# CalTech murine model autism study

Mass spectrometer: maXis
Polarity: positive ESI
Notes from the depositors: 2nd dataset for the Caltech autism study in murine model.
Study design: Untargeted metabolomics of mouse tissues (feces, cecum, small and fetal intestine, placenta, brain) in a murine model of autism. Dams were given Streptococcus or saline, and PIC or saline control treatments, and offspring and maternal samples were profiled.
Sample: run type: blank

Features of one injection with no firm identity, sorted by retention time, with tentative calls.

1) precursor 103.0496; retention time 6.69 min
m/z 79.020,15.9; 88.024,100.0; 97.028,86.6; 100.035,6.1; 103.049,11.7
Tentative composition C3H7N2O2+. A better scan would help confirm this. Some main peaks are unassigned, so the spectrum may be mixed.

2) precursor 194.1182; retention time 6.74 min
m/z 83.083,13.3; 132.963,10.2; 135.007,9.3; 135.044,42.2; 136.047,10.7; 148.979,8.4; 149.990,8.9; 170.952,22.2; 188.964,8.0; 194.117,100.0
Tentative composition C11H16NO2+. A better scan would help confirm this.

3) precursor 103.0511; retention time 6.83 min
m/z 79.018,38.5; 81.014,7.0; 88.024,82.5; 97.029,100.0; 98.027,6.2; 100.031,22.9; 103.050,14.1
Tentative composition C3H7N2O2+. Some main peaks are unassigned, so the spectrum may be mixed.

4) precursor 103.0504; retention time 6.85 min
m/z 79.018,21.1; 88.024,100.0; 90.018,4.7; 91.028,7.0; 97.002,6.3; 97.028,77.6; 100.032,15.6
Tentative composition C3H7N2O2+. Some main peaks are unassigned, so the spectrum may be mixed.

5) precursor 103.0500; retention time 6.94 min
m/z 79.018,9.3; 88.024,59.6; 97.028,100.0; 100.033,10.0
Tentative composition C3H7N2O2+. A better scan would help confirm this. Some main peaks are unassigned, so the spectrum may be mixed.

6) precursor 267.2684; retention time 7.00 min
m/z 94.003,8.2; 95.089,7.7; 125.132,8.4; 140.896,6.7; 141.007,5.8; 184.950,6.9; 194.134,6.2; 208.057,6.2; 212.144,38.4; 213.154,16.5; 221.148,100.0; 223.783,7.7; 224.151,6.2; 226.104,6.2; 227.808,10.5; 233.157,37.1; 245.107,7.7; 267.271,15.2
Tentative composition C18H35O+. The call may need more than this one scan. Some main peaks are unassigned, so the spectrum may be mixed.

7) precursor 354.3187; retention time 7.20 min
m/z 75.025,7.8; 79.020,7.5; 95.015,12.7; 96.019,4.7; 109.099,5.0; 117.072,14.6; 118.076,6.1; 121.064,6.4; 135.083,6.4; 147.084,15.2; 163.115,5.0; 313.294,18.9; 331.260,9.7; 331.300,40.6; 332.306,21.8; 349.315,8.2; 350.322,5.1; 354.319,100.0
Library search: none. Formula: undetermined.

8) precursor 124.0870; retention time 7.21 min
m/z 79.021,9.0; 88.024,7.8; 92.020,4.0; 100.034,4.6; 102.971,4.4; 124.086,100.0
Tentative composition C6H10N3+. A better scan would help confirm this.

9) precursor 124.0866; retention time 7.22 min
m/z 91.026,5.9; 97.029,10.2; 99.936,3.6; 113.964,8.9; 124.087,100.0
Tentative composition C6H10N3+.

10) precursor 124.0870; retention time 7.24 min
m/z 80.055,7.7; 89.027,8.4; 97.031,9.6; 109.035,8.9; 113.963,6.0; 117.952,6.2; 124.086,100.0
Tentative composition C6H10N3+.

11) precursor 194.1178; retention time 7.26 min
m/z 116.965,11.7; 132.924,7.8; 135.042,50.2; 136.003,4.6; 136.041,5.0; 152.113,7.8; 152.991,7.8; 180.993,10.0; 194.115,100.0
Tentative composition C11H16NO2+. A better scan would help confirm this.

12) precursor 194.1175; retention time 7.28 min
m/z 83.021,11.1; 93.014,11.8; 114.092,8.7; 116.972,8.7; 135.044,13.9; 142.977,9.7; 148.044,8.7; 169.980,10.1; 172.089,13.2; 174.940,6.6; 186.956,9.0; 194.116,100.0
Tentative composition C11H16NO2+.

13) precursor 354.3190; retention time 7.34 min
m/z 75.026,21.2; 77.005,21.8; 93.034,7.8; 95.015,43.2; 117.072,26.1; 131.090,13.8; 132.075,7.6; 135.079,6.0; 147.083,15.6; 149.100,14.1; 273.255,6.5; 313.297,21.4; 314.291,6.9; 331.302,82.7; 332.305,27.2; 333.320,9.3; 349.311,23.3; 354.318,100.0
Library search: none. Formula: undetermined. By mass alone: 93.034 C6H5O+.

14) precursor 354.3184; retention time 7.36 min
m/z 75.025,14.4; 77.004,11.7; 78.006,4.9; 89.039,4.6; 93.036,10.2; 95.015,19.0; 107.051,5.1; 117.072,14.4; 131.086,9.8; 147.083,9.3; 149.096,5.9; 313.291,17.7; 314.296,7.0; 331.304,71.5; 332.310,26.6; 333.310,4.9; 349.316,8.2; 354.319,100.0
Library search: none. Formula: undetermined. By mass alone: 131.086 C10H11+, 89.039 C7H5+.

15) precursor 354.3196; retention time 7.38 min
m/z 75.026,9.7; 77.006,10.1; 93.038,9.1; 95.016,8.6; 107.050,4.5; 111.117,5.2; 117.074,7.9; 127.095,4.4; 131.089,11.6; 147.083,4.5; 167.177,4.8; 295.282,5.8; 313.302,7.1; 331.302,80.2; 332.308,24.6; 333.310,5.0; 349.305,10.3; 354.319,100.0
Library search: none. Formula: undetermined. By mass alone: 111.117 C8H15+, 107.050 C7H7O+.

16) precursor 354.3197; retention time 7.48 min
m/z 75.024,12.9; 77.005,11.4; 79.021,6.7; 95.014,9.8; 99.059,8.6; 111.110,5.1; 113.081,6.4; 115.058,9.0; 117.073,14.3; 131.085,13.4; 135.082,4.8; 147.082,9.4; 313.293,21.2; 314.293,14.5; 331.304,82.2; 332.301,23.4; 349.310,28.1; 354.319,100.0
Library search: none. Formula: undetermined. By mass alone: 131.085 C10H11+, 113.081 C4H9N4+.

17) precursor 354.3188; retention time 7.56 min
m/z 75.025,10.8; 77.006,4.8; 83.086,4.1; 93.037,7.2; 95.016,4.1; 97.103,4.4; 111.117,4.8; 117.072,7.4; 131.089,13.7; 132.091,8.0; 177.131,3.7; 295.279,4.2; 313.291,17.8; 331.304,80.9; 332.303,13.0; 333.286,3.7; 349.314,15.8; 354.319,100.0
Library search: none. Formula: undetermined. By mass alone: 111.117 C8H15+, 83.086 C6H11+.

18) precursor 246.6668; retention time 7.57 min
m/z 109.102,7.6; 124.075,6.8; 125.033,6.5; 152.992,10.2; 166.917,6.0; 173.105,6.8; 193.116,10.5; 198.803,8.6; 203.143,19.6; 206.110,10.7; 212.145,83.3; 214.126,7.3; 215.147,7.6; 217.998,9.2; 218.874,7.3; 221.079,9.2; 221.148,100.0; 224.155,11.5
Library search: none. Formula: undetermined.

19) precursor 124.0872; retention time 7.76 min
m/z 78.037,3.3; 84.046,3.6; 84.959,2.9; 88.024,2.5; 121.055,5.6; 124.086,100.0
Tentative composition C6H10N3+. A better scan would help confirm this.

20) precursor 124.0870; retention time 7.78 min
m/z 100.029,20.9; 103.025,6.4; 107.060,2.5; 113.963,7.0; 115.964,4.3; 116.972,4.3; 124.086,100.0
Tentative composition C6H10N3+. A better scan would help confirm this.

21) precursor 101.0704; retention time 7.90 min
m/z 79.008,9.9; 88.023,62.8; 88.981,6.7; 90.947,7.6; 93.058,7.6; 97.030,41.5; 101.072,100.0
Likely formula C4H8N2O ([M+H]+, ion C4H9N2O+). Some main peaks are unassigned, so the spectrum may be mixed.

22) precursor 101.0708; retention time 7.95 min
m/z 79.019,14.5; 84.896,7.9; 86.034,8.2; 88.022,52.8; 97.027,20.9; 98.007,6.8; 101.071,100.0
Likely formula C4H8N2O ([M+H]+, ion C4H9N2O+).

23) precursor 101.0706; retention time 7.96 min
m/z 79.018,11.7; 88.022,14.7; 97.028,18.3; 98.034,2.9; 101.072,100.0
Likely formula C4H8N2O ([M+H]+, ion C4H9N2O+).

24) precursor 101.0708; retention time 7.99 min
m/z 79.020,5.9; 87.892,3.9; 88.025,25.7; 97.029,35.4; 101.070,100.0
Likely formula C4H8N2O ([M+H]+, ion C4H9N2O+).

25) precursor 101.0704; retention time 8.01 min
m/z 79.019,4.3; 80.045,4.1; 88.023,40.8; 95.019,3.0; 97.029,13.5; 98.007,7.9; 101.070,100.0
Likely formula C4H8N2O ([M+H]+, ion C4H9N2O+).
